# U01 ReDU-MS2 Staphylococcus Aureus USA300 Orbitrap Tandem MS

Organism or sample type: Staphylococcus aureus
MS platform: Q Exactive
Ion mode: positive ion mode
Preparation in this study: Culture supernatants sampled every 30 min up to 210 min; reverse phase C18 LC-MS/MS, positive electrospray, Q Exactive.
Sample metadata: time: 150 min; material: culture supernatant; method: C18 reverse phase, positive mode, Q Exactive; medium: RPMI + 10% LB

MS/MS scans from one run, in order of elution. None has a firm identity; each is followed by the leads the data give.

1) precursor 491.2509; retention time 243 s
70.0654 ... 1.000 = C4H8N+
71.0688 ... 0.042
72.0811 ... 0.065 = C4H10N+
86.0965 ... 0.147 = C5H12N+
116.0709 ... 0.079 = C5H10NO2+
120.0810 ... 0.170 = C8H10N+
136.0763 ... 0.057 = C8H10NO+
183.1133 ... 0.062 = C9H15N2O2+
199.1083 ... 0.115 = C9H15N2O3+
217.1336 ... 0.154 = C13H17N2O+
227.1025 ... 0.133 = C10H15N2O4+
229.1188 ... 0.119 = C10H17N2O4+
229.1547 ... 0.198 = C11H21N2O3+
245.1283 ... 0.110 = C14H17N2O2+
344.1815 ... 0.126 = C15H26N3O6+ (loss of C9H9NO)
374.1709 ... 0.043 = C19H24N3O5+ (loss of C5H11NO2)
491.2495 ... 0.112 = C24H35N4O7+ (precursor)
Which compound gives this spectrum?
Ion C24H35N4O7+, likely [M+H]+ of C24H34N4O7; structure open. Class: Polypeptides. This scan alone may not settle the call.
Possible structures for C24H34N4O7 [M+H]+ (probability): CC(C)C(NC(=O)C(CCC(=O)O)NC(=O)C1CCCN1C(=O)C(N)Cc1ccccc1)C(=O)O (in silico), p=0.18 | something else, p=0.82

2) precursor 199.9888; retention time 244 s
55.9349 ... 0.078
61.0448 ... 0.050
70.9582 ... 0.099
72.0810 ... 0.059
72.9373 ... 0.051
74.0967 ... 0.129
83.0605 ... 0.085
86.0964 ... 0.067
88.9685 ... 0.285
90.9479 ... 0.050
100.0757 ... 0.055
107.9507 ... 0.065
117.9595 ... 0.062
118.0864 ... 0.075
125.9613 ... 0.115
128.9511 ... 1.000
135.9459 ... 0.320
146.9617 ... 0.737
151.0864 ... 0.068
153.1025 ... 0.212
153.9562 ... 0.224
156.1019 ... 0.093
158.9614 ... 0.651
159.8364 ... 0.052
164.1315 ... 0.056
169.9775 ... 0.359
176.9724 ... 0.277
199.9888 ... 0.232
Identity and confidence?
Likely inorganic or metal-containing ion.

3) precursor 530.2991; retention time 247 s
70.0654 ... 1.000 = C4H8N+
71.0688 ... 0.046
72.0810 ... 0.148 = C4H10N+
86.0965 ... 0.225 = C5H12N+
116.0708 ... 0.170 = C5H10NO2+
120.0812 ... 0.109 = C8H10N+
171.1128 ... 0.088 = C8H15N2O2+
217.1337 ... 0.563 = C13H17N2O+
218.1372 ... 0.109
245.1287 ... 0.344 = C14H17N2O2+
246.1320 ... 0.047
263.1392 ... 0.031
268.1655 ... 0.045 = C13H22N3O3+
360.1924 ... 0.146 = C19H26N3O4+ (loss of C8H14N2O2)
Which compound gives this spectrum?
Ion C27H40N5O6+, likely [M+H]+ of C27H39N5O6; structure open. Class: Polypeptides.
Possible structures for C27H39N5O6 [M+H]+ (probability): CC(NC(=O)C(N)C(C)C)C(=O)N1CCCC1C(=O)NC(Cc1ccccc1)C(=O)N1CCCC1C(=O)O, p=0.30 | something else, p=0.70

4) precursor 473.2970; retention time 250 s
70.0654 ... 0.153 = C4H8N+
72.0811 ... 0.051 = C4H10N+
86.0965 ... 1.000 = C5H12N+
87.0998 ... 0.056
102.0551 ... 0.052 = C4H8NO2+
116.0708 ... 0.034
118.0864 ... 0.034
197.1291 ... 0.041 = C10H17N2O2+
215.1391 ... 0.281 = C10H19N2O3+
216.1420 ... 0.031
229.1547 ... 0.059 = C11H21N2O3+
231.1703 ... 0.298 = C11H23N2O3+
243.1338 ... 0.439 = C11H19N2O4+
244.1379 ... 0.076
356.2177 ... 0.071 = C17H30N3O5+ (loss of C5H11NO2)
What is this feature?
Ion C22H41N4O7+, likely [M+H]+ of C22H40N4O7; structure open.

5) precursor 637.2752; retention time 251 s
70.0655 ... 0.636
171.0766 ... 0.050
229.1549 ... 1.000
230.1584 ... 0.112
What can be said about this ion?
Fragments with one fitting formula: 171.0766 C7H11N2O3+, 70.0655 C4H8N+. Commonly read as 70.0655 (proline immonium), though other structures fit. Formula: undetermined. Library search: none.

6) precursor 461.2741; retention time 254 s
64.0439 ... 0.016
70.0655 ... 0.421 = C4H8N+
71.0688 ... 0.028
72.0090 ... 0.014
72.0810 ... 0.027 = C4H10N+
75.9104 ... 0.016
84.0809 ... 0.020 = C5H10N+
86.0966 ... 0.082 = C5H12N+
88.8786 ... 0.017
99.0533 ... 0.016
110.0714 ... 0.069 = C5H8N3+
116.0710 ... 0.043 = C5H10NO2+
120.0811 ... 0.017
138.0532 ... 0.068 = C5H9NNaO2+
154.0838 ... 0.025 = C6H13NNaO2+
183.1492 ... 0.020 = C10H19N2O+
197.1284 ... 0.016
229.1555 ... 0.024 = C11H21N2O3+
233.1272 ... 0.034 = C11H18N2NaO2+
251.1372 ... 0.172 = C11H20N2NaO3+
252.1393 ... 0.024
263.1394 ... 0.142 = C14H19N2O3+ (loss of C8H19N2NaO2)
318.2154 ... 0.098 = C16H29N3NaO2+ (loss of C6H9NO3)
364.2211 ... 0.355 = C17H31N3NaO4+ (loss of C5H7NO)
365.2240 ... 0.035
461.2739 ... 1.000 = C22H38N4NaO5+ (precursor)
Best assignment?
Ion C22H38N4NaO5+, likely [M+Na]+ of C22H38N4O5; structure open. Class: Polypeptides.

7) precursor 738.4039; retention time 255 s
70.0655 ... 0.938 = C4H8N+
86.0966 ... 0.266 = C5H12N+
106.9157 ... 0.068
110.0715 ... 0.457 = C5H8N3+
116.0709 ... 0.362 = C5H10NO2+
134.0720 ... 0.085 = C7H8N3+
152.0821 ... 0.823 = C7H10N3O+
180.0779 ... 0.058 = C8H10N3O2+
183.1497 ... 1.000 = C10H19N2O+
211.1447 ... 0.946 = C11H19N2O2+
218.0928 ... 0.059 = C11H12N3O2+
223.1552 ... 0.215
236.1034 ... 0.085 = C11H14N3O3+
247.1552 ... 0.420
248.1590 ... 0.057
251.1503 ... 0.131
254.1138 ... 0.233 = C11H16N3O4+
264.0982 ... 0.242 = C12H14N3O4+
268.0618 ... 0.061
275.1508 ... 0.098 = C14H19N4O2+
293.1613 ... 0.483
326.2069 ... 0.220
349.1881 ... 0.134 = C17H25N4O4+
377.1817 ... 0.284
385.9287 ... 0.056
395.7226 ... 0.066
413.2041 ... 0.064
618.3635 ... 0.066 = C30H48N7O7+ (loss of C4H8O4)
Which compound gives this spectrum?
Ion C34H56N7O11+, likely [M+H]+ of C34H55N7O11; structure open.
Possible structures for C34H55N7O11 [M+H]+ (probability): CC(C)CC(NC(=O)C1CCCN1C(=O)C(CC(C)C)NC(=O)C(Cc1cnc[nH]1)NCC(=O)C(O)C(O)C(O)CO)C(=O)N1CCCC1C(=O)O (in silico), p=0.13 | something else, p=0.87

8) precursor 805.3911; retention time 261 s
70.0655 ... 1.000 = C4H8N+
72.0810 ... 0.071 = C4H10N+
86.0965 ... 0.067 = C5H12N+
101.0712 ... 0.184 = C4H9N2O+
104.0530 ... 0.049 = C4H10NS+
115.0868 ... 0.082 = C5H11N2O+
126.0238 ... 0.054
126.0557 ... 0.083 = C6H8NO2+
153.0060 ... 0.050
226.1189 ... 0.225 = C10H16N3O3+
229.1548 ... 0.070 = C11H21N2O3+
251.1216 ... 0.193
440.7310 ... 0.055
506.0078 ... 0.063
526.3677 ... 0.058
527.2841 ... 0.260
658.9763 ... 0.059
688.2823 ... 0.055
701.9819 ... 0.062
Identity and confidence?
Ion C37H57N8O10S+, likely [M+H]+ of C37H56N8O10S; structure open. Class: Polypeptides.
Possible structures for C37H56N8O10S [M+H]+ (probability): CSCCC(N)C(=O)NC(Cc1ccccc1)C(=O)N1CCCC1C(=O)N1CCCC1C(=O)NC(CCC(N)=O)C(=O)NC(CO)C(=O)NC(C(=O)O)C(C)C (in silico), p=0.19 | something else, p=0.81

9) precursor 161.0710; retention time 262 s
72.0811 ... 0.093
74.0604 ... 0.041
95.0534 ... 0.024
103.0839 ... 0.021
106.0654 ... 0.143 = C7H8N+ (loss of C2HNO)
116.0708 ... 0.033
120.0561 ... 0.133
120.0658 ... 0.087
120.0810 ... 0.020
121.0400 ... 0.030 = C6H5N2O+ (loss of C3H4)
132.0685 ... 0.029
133.0765 ... 0.573 = C8H9N2+ (loss of CO)
134.0799 ... 0.027
161.0711 ... 1.000 = C9H9N2O+ (precursor)
Annotation?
Ion C9H9N2O+, likely [M+H]+ of C9H8N2O; structure open. The call may need more than this one scan.
Possible structures for C9H8N2O [M+H]+ (probability): N-(1H-indol-3-yl)formamide, O=CNc1c[nH]c2ccccc12, p=0.14 | 4-(1,3-oxazol-5-yl)aniline, Nc1ccc(-c2cnco2)cc1, p=0.03 | something else, p=0.83

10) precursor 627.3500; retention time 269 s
70.0654 ... 1.000 = C4H8N+
71.0688 ... 0.036
86.0964 ... 0.070 = C5H12N+
120.0811 ... 0.062 = C8H10N+
127.0869 ... 0.171 = C6H11N2O+
155.0816 ... 0.388 = C7H11N2O2+
183.1497 ... 0.058 = C10H19N2O+
217.1336 ... 0.231 = C13H17N2O+
218.1370 ... 0.038
229.1547 ... 0.925 = C11H21N2O3+
230.1582 ... 0.095
245.1280 ... 0.105 = C14H17N2O2+
270.1449 ... 0.040
286.1763 ... 0.206 = C13H24N3O4+
287.1797 ... 0.034
302.1501 ... 0.048 = C16H20N3O3+
337.2229 ... 0.035
383.2289 ... 0.537 = C18H31N4O5+
384.2322 ... 0.110
Which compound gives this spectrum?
[M+H]+ of C32H46N6O7; probably Isoleucine, L-prolyl-phenylalanyl-prolylglycyl-prolyl-, CCC(C)C(NC(=O)C1CCCN1C(=O)CNC(=O)C1CCCN1C(=O)C(Cc1ccccc1)NC(=O)C1CCCN1)C(=O)O or a near isomer. Class: Polypeptides.
Possible structures for C32H46N6O7 [M+H]+ (probability): Isoleucine, L-prolyl-phenylalanyl-prolylglycyl-prolyl-, CCC(C)C(NC(=O)C1CCCN1C(=O)CNC(=O)C1CCCN1C(=O)C(Cc1ccccc1)NC(=O)C1CCCN1)C(=O)O, p=0.74 | something else, p=0.26

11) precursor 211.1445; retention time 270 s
56.0579 ... 0.015
58.0699 ... 0.014
70.0654 ... 0.313 = C4H8N+ (loss of C7H11NO2)
74.0239 ... 0.100 = C2H4NO2+ (loss of C9H15N)
84.9597 ... 0.028
86.0966 ... 0.129 = C5H12N+ (loss of C6H7NO2)
88.9526 ... 0.080
117.0535 ... 0.016
119.1022 ... 0.019
126.9631 ... 0.018
128.9508 ... 0.029
130.0867 ... 0.043 = C6H12NO2+ (loss of C5H7N)
138.1284 ... 0.035 = C9H16N+ (loss of C2H3NO2)
147.0310 ... 0.040
170.0966 ... 0.026
171.1131 ... 0.030 = C8H15N2O2+ (loss of C3H4)
183.1496 ... 0.141 = C10H19N2O+ (loss of CO)
195.1232 ... 0.028
211.1444 ... 1.000 = C11H19N2O2+ (precursor)
Identity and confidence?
Tentatively Cyclo(proline-leucine), CC(C)CC1NC(=O)C2CCCN2C1=O or a related isomer (C11H18N2O2, [M+H]+).
Possible structures for C11H18N2O2 [M+H]+ (probability): Cyclo(proline-leucine), CC(C)CC1NC(=O)C2CCCN2C1=O, p=0.47 | something else, p=0.53

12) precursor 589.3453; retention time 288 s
56.9577 ... 0.058
65.9728 ... 0.060
67.8898 ... 0.061
70.0654 ... 0.984 = C4H8N+
72.0810 ... 0.157 = C4H10N+
84.0443 ... 0.057 = C4H6NO+
86.0965 ... 0.116 = C5H12N+
110.0717 ... 0.069 = C5H8N3+
143.1053 ... 0.078
161.9578 ... 0.065
183.7939 ... 0.080
215.1391 ... 1.000 = C10H19N2O3+
255.9808 ... 0.069
545.0557 ... 0.073
Best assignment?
Ion formula probably C27H49N4O10+.

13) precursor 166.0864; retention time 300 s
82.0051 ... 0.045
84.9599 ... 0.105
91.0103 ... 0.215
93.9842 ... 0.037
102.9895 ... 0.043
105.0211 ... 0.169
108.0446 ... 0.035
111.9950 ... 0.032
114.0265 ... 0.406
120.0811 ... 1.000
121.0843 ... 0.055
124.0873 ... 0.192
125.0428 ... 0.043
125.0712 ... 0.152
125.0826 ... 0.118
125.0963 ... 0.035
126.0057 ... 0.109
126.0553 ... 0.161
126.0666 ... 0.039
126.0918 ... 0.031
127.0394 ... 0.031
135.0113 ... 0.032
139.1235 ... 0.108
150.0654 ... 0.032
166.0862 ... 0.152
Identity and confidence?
Ion C9H12NO2+, likely [M+H]+ of C9H11NO2; structure open.

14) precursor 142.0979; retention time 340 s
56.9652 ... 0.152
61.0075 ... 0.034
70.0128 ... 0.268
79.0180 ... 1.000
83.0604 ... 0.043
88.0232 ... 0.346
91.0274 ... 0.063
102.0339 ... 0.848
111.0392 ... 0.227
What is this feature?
Ion formula probably C6H12N3O+. The call may need more than this one scan. Some main peaks are unassigned, so the spectrum may be mixed.

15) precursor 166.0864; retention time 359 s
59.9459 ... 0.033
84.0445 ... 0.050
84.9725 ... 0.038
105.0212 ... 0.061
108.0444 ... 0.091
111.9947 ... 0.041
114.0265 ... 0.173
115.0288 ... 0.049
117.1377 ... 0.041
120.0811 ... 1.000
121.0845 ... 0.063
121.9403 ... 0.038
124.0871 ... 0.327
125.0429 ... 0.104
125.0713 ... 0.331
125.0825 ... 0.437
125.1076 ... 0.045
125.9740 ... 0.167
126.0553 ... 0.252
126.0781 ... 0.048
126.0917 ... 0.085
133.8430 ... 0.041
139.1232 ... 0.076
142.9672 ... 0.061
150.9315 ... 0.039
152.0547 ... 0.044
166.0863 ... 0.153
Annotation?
Ion C9H12NO2+, likely [M+H]+ of C9H11NO2; structure open.

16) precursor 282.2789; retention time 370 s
55.0547 ... 0.142 = C4H7+
57.0704 ... 0.164 = C4H9+
60.0448 ... 0.254 = C2H6NO+
67.0545 ... 0.023
69.0702 ... 0.349 = C5H9+
71.0859 ... 0.164 = C5H11+
83.0857 ... 0.369 = C6H11+ (loss of C12H25NO)
85.1013 ... 0.130 = C6H13+ (loss of C12H23NO)
97.1013 ... 0.304 = C7H13+ (loss of C11H23NO)
98.1046 ... 0.021
111.1171 ... 0.214 = C8H15+ (loss of C10H21NO)
112.1204 ... 0.025
119.9910 ... 0.025
125.1328 ... 0.073 = C9H17+ (loss of C9H19NO)
139.1482 ... 0.021
153.1639 ... 0.029 = C11H21+ (loss of C7H15NO)
223.0639 ... 0.591
223.2421 ... 0.023
224.0639 ... 0.117
225.0430 ... 0.549
226.0434 ... 0.088
227.0223 ... 0.081
227.0400 ... 0.033
240.2687 ... 0.330 = C16H34N+ (loss of C2H2O)
241.2718 ... 0.084
250.0375 ... 0.026
277.2306 ... 0.022
282.2793 ... 1.000 = C18H36NO+ (precursor)
Best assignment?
Ion formula C18H36NO+; adduct and structure open.
Possible structures (probability): N-[(E)-hexadec-2-enyl]acetamide, CCCCCCCCCCCCCC=CCNC(C)=O as [M+H]+, p=0.28 | N-[(2S,3R)-3-hydroxyhexadecan-2-yl]acetamide, CCCCCCCCCCCCCC(O)C(C)NC(C)=O as [M+H-H2O]+, p=0.04 | something else, p=0.68

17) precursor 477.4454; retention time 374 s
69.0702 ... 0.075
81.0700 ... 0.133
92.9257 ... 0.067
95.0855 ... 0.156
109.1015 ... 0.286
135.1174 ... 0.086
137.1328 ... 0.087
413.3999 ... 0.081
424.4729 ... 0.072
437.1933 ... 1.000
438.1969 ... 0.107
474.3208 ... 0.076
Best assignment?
Fragments with one fitting formula: 137.1328 C10H17+, 135.1174 C10H15+, 109.1015 C8H13+, 95.0855 C7H11+, 81.0700 C6H9+, 69.0702 C5H9+. Formula: undetermined. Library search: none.

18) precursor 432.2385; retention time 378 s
57.0704 ... 0.083 = C4H9+
67.0546 ... 0.040
69.0338 ... 0.065 = C4H5O+
69.0702 ... 0.091 = C5H9+
71.0859 ... 0.070 = C5H11+
81.0701 ... 0.104 = C6H9+
83.0857 ... 0.053 = C6H11+
84.0810 ... 0.237
85.1013 ... 0.037
95.0857 ... 0.121 = C7H11+
97.1014 ... 0.054 = C7H13+
107.0857 ... 0.076 = C8H11+
109.1014 ... 0.065 = C8H13+
111.1171 ... 0.035
119.0859 ... 1.000 = C9H11+
120.0892 ... 0.090
123.1171 ... 0.040 = C9H15+
129.0550 ... 0.034
129.1026 ... 0.063
135.0809 ... 0.361 = C9H11O+
136.0844 ... 0.035
266.0797 ... 0.030
299.2583 ... 0.087
301.1162 ... 0.161
What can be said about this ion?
Ion formula probably C24H34NO6+. This scan alone may not settle the call.

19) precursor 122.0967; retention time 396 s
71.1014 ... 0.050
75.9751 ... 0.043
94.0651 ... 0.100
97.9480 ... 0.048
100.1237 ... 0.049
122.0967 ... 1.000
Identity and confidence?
Ion C8H12N+, likely [M+H]+ of C8H11N; structure open.
